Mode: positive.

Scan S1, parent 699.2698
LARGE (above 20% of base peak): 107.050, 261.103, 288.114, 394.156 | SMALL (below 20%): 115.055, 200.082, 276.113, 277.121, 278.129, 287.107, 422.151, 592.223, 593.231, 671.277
Mass differences fit CO to 671.277. Low-mass fragments fit 107.050 C7H7O+. Retention 2.9 min.

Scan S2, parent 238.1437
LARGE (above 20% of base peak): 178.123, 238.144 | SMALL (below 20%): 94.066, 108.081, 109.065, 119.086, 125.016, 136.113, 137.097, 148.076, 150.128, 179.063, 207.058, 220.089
Ion C13H20NO3+, likely [M+H]+ of C13H19NO3; structure open. Class: Azoles. Retention 2.7 min.
Fragment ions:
109.065 C7H9O+
136.113 C9H14N+
137.097 C9H13O+
178.123 C11H16NO+ (C2H4O2 lost)
238.144 precursor

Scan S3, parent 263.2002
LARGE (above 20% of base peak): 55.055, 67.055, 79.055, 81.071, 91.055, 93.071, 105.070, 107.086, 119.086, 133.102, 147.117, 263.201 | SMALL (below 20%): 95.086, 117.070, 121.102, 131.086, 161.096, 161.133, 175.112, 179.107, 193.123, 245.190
A weak lead: FA 17:3;O, C17H28O3, [M+H-H2O]+. Retention 2.9 min.
Fragment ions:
55.055 C4H7+
67.055 C5H7+
79.055 C6H7+
81.071 C6H9+
91.055 C7H7+
93.071 C7H9+
95.086 C7H11+
105.070 C8H9+
107.086 C8H11+
117.070 C9H9+
119.086 C9H11+
121.102 C9H13+
131.086 C10H11+
133.102 C10H13+
147.117 C11H15+
161.096 C11H13O+
161.133 C12H17+
175.112 C12H15O+ (C5H12O lost)
179.107 C11H15O2+ (C6H12 lost)
193.123 C12H17O2+ (C5H10 lost)
245.190 C17H25O+ (H2O lost)
263.201 precursor

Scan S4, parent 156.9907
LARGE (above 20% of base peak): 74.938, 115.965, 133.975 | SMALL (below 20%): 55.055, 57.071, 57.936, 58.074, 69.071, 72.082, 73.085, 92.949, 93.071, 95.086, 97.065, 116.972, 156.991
Reads as inorganic or metal-containing ion. Retention 2.6 min.

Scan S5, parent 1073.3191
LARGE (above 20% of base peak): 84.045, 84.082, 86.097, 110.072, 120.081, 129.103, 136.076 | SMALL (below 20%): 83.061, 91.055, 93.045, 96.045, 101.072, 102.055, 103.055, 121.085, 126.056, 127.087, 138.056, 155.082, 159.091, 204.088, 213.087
Low-mass fragments fit 155.082 C7H11N2O2+, 138.056 C7H8NO2+, 136.076 C8H10NO+, 127.087 C6H11N2O+, 126.056 C6H8NO2+, 120.081 C8H10N+, 110.072 C5H8N3+, 103.055 C8H7+, 102.055 C4H8NO2+, 101.072 C4H9N2O+, 96.045 C5H6NO+, 93.045 C5H5N2+, 91.055 C7H7+, 86.097 C5H12N+, 84.082 C5H10N+, 84.045 C4H6NO+, 83.061 C4H7N2+. Often a marker: 136.076 (tyrosine immonium), 120.081 (phenylalanine immonium), 110.072 (histidine immonium); isomers are possible. Retention 2.6 min.

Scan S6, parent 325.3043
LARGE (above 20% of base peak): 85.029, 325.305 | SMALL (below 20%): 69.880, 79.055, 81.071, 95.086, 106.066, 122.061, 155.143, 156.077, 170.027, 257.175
Low-mass fragments fit 122.061 C7H8NO+, 85.029 C4H5O2+. Retention 2.7 min.

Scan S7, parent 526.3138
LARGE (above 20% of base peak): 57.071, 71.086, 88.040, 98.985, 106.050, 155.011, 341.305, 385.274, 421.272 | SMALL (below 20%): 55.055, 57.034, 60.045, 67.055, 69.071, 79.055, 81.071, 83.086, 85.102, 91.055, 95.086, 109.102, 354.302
The ion is C24H49NO9P+. Class: Glycerophospholipids. Retention 2.8 min.
Fragment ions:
55.055 C4H7+
57.034 C3H5O+
57.071 C4H9+
60.045 C2H6NO+
67.055 C5H7+
69.071 C5H9+
71.086 C5H11+
79.055 C6H7+
81.071 C6H9+
83.086 C6H11+
85.102 C6H13+
88.040 C3H6NO2+
91.055 C7H7+
95.086 C7H11+
98.985 H4O4P+
106.050 C3H8NO3+
109.102 C8H13+
155.011 C3H8O5P+
354.302 C21H40NO3+
385.274 C18H42O6P+
421.272 C21H42O6P+

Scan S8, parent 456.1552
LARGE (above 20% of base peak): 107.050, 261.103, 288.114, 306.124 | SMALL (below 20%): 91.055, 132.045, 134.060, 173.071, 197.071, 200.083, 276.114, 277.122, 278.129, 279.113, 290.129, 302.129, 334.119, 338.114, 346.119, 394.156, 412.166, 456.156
Ion C26H22N3O5+, likely [M+H]+ of C26H21N3O5; structure open. Retention 2.6 min.
Fragment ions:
91.055 C7H7+
107.050 C7H7O+
132.045 C8H6NO+
134.060 C8H8NO+
173.071 C10H9N2O+
200.083 C11H10N3O+
261.103 C17H13N2O+
276.114 C17H14N3O+
278.129 C17H16N3O+
279.113 C17H15N2O2+
288.114 C18H14N3O+
302.129 C19H16N3O+
306.124 C18H16N3O2+
412.166 C25H22N3O3+ (CO2 lost)
456.156 precursor
Chance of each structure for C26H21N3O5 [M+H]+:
c2-hydroperoxy-coelenterazine, O=C1N2C=C(c3ccc(O)cc3)N=C(Cc3ccccc3)C2=NC1(Cc1ccc(O)cc1)OO (0.27)
coelenterazine dioxetanone, O=C1OOC1(Cc1ccc(O)cc1)Nc1ncc(-c2ccc(O)cc2)nc1Cc1ccccc1 (0.25)
something else (0.48)

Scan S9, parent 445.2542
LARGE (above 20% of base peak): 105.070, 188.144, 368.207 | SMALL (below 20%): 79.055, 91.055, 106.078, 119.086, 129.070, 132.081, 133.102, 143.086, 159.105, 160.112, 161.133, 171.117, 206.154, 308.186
Low-mass fragments fit 161.133 C12H17+, 119.086 C9H11+, 105.070 C8H9+, 91.055 C7H7+. Tentative formulas, best first: C21H37N2O8+ 0.34. Retention 2.8 min.

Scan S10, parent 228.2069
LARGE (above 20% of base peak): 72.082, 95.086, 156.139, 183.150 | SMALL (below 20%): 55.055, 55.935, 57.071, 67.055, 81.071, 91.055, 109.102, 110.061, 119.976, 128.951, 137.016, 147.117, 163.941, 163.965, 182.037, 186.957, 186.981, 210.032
The ion is C12H26N3O+. This scan alone may not settle the call. Retention 2.5 min.
Fragment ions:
55.055 C4H7+
57.071 C4H9+
67.055 C5H7+
72.082 C4H10N+
81.071 C6H9+
91.055 C7H7+
95.086 C7H11+
109.102 C8H13+
110.061 C6H8NO+
156.139 C9H18NO+ (C3H8N2 lost)
183.150 C10H19N2O+ (C2H7N lost)

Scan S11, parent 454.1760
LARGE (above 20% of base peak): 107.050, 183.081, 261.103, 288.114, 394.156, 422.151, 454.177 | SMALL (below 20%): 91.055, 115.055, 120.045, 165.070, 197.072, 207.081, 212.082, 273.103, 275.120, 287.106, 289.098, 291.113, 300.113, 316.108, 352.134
Ion C27H24N3O4+, likely [M+H]+ of C27H23N3O4; structure open. Retention 2.8 min.
Fragment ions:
91.055 C7H7+
107.050 C7H7O+
115.055 C9H7+
165.070 C13H9+
183.081 C13H11O+
197.072 C12H9N2O+
212.082 C12H10N3O+
288.114 C18H14N3O+
300.113 C16H16N2O4+•
352.134 C24H18NO2+
394.156 C25H20N3O2+ (C2H4O2 lost)
422.151 C26H20N3O3+ (CH4O lost)
454.177 precursor
Chance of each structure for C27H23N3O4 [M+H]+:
COC1(Cc2ccc(O)cc2)N=C2C(Cc3ccccc3)=NC(c3ccc(O)cc3)=CN2C1=O (in silico) (0.20)
something else (0.80)

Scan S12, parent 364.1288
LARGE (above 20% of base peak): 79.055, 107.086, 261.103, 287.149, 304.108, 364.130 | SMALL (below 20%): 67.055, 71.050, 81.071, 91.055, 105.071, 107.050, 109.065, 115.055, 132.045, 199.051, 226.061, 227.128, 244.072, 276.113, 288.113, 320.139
Ion C20H18N3O4+, likely [M+H]+ of C20H17N3O4; structure open. This scan alone may not settle the call. Retention 2.7 min.
Fragment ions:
67.055 C5H7+
79.055 C6H7+
91.055 C7H7+
105.071 C8H9+
107.050 C7H7O+
107.086 C8H11+
109.065 C7H9O+
115.055 C9H7+
199.051 C11H7N2O2+
226.061 C12H8N3O2+
244.072 C12H10N3O3+
364.130 precursor

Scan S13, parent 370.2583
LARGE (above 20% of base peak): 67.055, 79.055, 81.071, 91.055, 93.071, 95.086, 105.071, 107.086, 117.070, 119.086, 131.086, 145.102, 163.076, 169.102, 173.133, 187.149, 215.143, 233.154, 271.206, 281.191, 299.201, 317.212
The ion is C20H36NO5+. Class: Fatty Acyls. Retention 2.7 min.
Fragment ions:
67.055 C5H7+
79.055 C6H7+
81.071 C6H9+
91.055 C7H7+
93.071 C7H9+
95.086 C7H11+
105.071 C8H9+
107.086 C8H11+
117.070 C9H9+
119.086 C9H11+
131.086 C10H11+
145.102 C11H13+
163.076 C10H11O2+
169.102 C13H13+
173.133 C13H17+
187.149 C14H19+
281.191 C20H25O+ (H11NO4 lost)
317.212 C20H29O3+ (2 H2O + NH3 lost)

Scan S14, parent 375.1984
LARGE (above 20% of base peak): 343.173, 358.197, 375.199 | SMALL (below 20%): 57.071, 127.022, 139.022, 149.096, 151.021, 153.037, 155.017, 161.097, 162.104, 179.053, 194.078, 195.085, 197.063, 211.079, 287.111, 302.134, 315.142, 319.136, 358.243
Probably not a sample metabolite as such: iron adduct ion, FeC18H38NOCl+. Retention 2.9 min.

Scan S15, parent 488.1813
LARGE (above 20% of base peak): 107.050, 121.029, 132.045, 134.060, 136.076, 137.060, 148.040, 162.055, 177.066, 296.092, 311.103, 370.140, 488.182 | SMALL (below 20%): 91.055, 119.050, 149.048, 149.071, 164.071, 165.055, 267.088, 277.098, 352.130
Ion C27H26N3O6+, likely [M+H]+ of C27H25N3O6; structure open. This scan alone may not settle the call. Retention 2.6 min.
Fragment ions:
91.055 C7H7+
107.050 C7H7O+
119.050 C8H7O+
121.029 C7H5O2+
132.045 C8H6NO+
134.060 C8H8NO+
136.076 C8H10NO+
137.060 C8H9O2+
148.040 C8H6NO2+
149.071 C8H9N2O+
162.055 C9H8NO2+
164.071 C9H10NO2+
165.055 C9H9O3+
177.066 C9H9N2O2+
267.088 C13H15O6+
277.098 C17H13N2O2+
352.130 C19H18N3O4+
370.140 C19H20N3O5+
488.182 precursor

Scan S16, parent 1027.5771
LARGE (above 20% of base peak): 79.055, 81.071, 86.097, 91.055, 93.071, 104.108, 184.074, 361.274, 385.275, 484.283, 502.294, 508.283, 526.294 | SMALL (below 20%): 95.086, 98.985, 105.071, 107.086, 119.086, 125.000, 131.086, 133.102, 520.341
Low-mass fragments fit 133.102 C10H13+, 131.086 C10H11+, 119.086 C9H11+, 107.086 C8H11+, 105.071 C8H9+, 104.108 C5H14NO+, 95.086 C7H11+, 93.071 C7H9+, 91.055 C7H7+, 86.097 C5H12N+, 81.071 C6H9+, 79.055 C6H7+. Often a marker: 104.108 (choline), 91.055 (benzyl or tropylium); isomers are possible. Retention 2.9 min.

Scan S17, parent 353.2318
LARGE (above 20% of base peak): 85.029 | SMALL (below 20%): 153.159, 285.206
The ion is C20H33O5+. This scan alone may not settle the call. Retention 2.7 min.
Fragment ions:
85.029 C4H5O2+
Chance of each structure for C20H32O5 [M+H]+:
PGI2, CCCCCC(O)C=CC1C(O)CC2OC(=CCCCC(=O)O)CC21 (0.17)
15-keto-PGF2alpha (LMFA03010026), CCCCCC(=O)C=CC1C(O)CC(O)C1CC=CCCCC(=O)O (0.05)
something else (0.78)

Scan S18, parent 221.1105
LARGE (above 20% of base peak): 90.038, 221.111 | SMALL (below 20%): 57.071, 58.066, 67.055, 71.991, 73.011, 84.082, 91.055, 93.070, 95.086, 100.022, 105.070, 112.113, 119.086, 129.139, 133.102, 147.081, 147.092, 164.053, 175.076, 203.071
[M+H]+ of C12H16N2S; best candidate, uncertain: Xylazine, Cc1cccc(C)c1NC1=NCCCS1. Retention 2.7 min.
Fragment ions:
57.071 C4H9+
58.066 C3H8N+
67.055 C5H7+
71.991 C2H2NS+
73.011 C3H5S+
84.082 C5H10N+
90.038 C3H8NS+
91.055 C7H7+
93.070 C7H9+
95.086 C7H11+
100.022 C4H6NS+
105.070 C8H9+
112.113 C7H14N+
119.086 C9H11+
133.102 C10H13+ (C2H4N2S lost)
147.092 C9H11N2+ (C3H6S lost)
164.053 C9H10NS+ (C3H7N lost)
221.111 precursor
Chance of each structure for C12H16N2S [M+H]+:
Xylazine, Cc1cccc(C)c1NC1=NCCCS1 (0.60)
something else (0.40)

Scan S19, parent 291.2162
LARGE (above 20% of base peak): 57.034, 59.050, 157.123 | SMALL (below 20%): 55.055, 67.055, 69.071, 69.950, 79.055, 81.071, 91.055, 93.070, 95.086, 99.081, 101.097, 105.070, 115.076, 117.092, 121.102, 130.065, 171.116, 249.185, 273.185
Ion C15H31O5+, likely [M+H]+ of C15H30O5; structure open. Retention 2.7 min.
Fragment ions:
55.055 C4H7+
57.034 C3H5O+
59.050 C3H7O+
79.055 C6H7+
81.071 C6H9+
91.055 C7H7+
93.070 C7H9+
99.081 C6H11O+
105.070 C8H9+
115.076 C6H11O2+
117.092 C6H13O2+
157.123 C9H17O2+
Chance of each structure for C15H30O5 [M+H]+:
C=CCOCC(C)OCC(C)OCC(C)OCC(C)O (0.38)
2-[2-[2-(2-prop-2-enoxypropoxy)propoxy]propoxy]propan-1-ol, C=CCOC(C)COC(C)COC(C)COC(C)CO (0.23)
C=CCOCC(CC)(CO)COCC(CC)(CO)CO (0.03)
something else (0.36)

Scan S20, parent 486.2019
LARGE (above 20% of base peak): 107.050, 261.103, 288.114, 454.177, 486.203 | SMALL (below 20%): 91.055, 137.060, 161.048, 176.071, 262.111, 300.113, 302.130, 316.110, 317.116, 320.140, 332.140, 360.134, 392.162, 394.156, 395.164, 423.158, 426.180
Ion formula probably C28H28N3O5+. Retention 2.7 min.
Fragment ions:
91.055 C7H7+
107.050 C7H7O+
137.060 C8H9O2+
176.071 C10H10NO2+
261.103 C17H13N2O+
288.114 C18H14N3O+
316.110 C19H14N3O2+
320.140 C19H18N3O2+
332.140 C20H18N3O2+
392.162 C22H22N3O4+ (C6H6O lost)
394.156 C25H20N3O2+ (C3H8O3 lost)
423.158 C26H21N3O3+•
454.177 C27H24N3O4+ (CH4O lost)
486.203 precursor
Chance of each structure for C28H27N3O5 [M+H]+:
COC(c1ccc(O)cc1)C1(OC)N=C2C(Cc3ccccc3)=NC(c3ccc(O)cc3)=CN2C1O (in silico) (0.14)
something else (0.86)

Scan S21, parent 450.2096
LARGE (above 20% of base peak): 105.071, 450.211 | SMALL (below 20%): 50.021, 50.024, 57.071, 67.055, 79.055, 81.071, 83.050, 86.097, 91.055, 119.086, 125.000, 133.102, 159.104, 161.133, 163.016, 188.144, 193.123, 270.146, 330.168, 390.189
Low-mass fragments fit 161.133 C12H17+, 133.102 C10H13+, 119.086 C9H11+, 105.071 C8H9+, 91.055 C7H7+, 86.097 C5H12N+, 83.050 C5H7O+, 81.071 C6H9+, 79.055 C6H7+, 67.055 C5H7+, 57.071 C4H9+. Tentative formulas, best first: C21H33NNaO8+ 0.26. Retention 2.8 min.

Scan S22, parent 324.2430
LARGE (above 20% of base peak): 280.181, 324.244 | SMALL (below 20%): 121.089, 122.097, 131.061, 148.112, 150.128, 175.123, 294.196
The ion is C21H30N3+. Retention 2.7 min.

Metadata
Organism: Mus musculus
Instrument: Q Exactive Plus
Preparation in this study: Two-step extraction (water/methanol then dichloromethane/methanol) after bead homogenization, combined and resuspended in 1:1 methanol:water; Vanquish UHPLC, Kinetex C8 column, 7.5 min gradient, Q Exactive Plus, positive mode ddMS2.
This injection: health: healthy; material: lung tissue; latitude and longitude as deposited: 35.19 N, 97.44 W; extract: methanol-water then dichloromethane-methanol; method: C8 reverse phase, positive polarity, ddMS2, Q Exactive Plus; treatment: uninfected control
Dataset: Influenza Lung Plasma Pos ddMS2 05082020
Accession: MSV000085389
